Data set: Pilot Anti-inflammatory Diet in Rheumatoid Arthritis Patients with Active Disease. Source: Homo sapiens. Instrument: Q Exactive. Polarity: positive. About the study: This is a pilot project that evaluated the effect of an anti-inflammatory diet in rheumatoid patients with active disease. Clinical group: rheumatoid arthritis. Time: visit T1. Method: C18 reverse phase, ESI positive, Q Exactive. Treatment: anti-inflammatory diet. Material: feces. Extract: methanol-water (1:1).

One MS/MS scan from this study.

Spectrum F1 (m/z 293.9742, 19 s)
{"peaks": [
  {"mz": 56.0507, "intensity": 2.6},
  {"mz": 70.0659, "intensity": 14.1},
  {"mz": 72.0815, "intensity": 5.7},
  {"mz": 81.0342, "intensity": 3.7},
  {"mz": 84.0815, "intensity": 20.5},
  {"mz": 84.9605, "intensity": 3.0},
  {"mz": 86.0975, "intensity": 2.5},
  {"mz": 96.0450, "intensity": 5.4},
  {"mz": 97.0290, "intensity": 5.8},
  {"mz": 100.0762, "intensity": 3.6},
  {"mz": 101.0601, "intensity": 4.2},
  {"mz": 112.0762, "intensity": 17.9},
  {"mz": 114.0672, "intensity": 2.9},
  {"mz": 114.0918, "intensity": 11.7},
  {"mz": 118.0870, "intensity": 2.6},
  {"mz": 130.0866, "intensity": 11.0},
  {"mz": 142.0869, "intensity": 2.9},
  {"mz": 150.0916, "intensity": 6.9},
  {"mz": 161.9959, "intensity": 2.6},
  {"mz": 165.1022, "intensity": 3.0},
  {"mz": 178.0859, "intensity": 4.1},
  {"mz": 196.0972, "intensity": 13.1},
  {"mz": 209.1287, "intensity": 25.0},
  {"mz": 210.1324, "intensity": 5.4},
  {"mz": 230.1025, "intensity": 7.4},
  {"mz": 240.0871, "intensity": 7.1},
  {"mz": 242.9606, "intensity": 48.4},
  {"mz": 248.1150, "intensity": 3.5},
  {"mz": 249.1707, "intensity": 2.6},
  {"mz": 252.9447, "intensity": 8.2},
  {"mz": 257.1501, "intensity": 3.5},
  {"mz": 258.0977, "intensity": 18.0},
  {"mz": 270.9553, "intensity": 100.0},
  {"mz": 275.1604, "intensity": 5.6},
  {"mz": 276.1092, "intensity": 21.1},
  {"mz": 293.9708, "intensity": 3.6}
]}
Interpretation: By mass alone: 84.0815 C5H10N+, 72.0815 C4H10N+, 70.0659 C4H8N+.
